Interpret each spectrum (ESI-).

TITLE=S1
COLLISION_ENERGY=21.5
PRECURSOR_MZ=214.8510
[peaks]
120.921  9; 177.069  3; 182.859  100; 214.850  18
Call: Likely inorganic or metal-containing ion. Confidence 0.65. The spectrum may be mixed. Retention 2281 s.

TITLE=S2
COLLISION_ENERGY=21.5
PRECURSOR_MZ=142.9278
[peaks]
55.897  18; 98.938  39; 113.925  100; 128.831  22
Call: Likely inorganic or metal-containing ion. Confidence 0.65. Retention 2282 s.

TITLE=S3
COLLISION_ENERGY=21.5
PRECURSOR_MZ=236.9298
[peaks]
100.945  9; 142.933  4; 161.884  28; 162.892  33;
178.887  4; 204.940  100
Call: Likely inorganic or metal-containing ion. Confidence 0.80. Retention 2283 s.

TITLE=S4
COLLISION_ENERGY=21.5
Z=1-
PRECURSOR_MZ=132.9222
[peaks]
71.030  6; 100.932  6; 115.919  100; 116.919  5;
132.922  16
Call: Likely inorganic or metal-containing ion. Confidence 0.80. Retention 2281 s.

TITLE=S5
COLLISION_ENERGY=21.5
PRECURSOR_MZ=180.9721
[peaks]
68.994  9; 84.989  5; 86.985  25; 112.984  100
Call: Likely inorganic or metal-containing ion. Confidence 0.80. Retention 2282 s.

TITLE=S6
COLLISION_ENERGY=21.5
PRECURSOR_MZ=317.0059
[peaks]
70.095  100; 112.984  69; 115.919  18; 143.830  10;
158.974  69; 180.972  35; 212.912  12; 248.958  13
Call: Likely inorganic or metal-containing ion. Confidence 0.80. Retention 2283 s.

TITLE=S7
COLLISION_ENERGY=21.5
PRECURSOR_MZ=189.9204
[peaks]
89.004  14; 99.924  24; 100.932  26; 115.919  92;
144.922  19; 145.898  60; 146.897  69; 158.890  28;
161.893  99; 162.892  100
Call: Likely inorganic or metal-containing ion. Confidence 0.80. Retention 2283 s.

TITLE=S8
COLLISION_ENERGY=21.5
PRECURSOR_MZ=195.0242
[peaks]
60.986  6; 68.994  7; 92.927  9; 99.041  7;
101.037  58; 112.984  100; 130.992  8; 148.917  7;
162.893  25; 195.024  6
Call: Likely inorganic or metal-containing ion. Confidence 0.80. Retention 2285 s.

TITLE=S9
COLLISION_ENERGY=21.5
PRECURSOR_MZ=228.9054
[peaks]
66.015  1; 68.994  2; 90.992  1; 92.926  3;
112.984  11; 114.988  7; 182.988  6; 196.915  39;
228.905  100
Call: Likely inorganic or metal-containing ion. Confidence 0.80. Retention 2283 s.

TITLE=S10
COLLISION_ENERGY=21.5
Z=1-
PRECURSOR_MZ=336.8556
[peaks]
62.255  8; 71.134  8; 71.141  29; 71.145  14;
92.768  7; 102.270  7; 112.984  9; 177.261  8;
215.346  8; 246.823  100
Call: Likely inorganic or metal-containing ion. This scan alone may not settle the call. Confidence 0.78. Retention 2284 s.

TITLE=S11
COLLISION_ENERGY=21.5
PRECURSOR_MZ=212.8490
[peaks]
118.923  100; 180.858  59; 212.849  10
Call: Likely inorganic or metal-containing ion. Confidence 0.80. The spectrum may be mixed. Retention 2283 s.

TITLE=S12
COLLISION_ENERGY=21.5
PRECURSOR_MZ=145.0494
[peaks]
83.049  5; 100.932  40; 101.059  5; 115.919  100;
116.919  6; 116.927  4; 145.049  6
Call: Likely inorganic or metal-containing ion. Confidence 0.80. The spectrum may be mixed. Retention 2283 s.

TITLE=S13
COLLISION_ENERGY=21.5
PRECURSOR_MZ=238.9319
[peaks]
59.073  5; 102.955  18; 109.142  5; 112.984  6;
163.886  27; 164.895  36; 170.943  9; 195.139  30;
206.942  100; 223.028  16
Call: Likely inorganic or metal-containing ion. Confidence 0.80. Retention 2284 s.

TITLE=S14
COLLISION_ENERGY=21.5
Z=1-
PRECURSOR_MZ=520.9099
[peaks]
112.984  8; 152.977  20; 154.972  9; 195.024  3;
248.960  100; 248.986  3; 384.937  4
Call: Likely inorganic or metal-containing ion. Confidence 0.80. Retention 2281 s.

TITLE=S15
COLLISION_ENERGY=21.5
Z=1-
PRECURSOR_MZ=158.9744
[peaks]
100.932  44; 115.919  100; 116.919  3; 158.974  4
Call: Likely inorganic or metal-containing ion. Confidence 0.80. Retention 2281 s.

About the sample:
Sample origin: Solanum lycopersicum
Acquired on: Thermo Q Exactive Plus Orbitrap
Preparation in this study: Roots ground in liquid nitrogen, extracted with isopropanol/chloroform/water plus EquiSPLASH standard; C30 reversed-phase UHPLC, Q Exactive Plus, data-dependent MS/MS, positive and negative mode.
Method: C30 reversed phase, negative mode
Extract: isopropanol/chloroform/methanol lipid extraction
Material: roots
Strain: Moneymaker
Treatment: control (no waterlogging)
Dataset: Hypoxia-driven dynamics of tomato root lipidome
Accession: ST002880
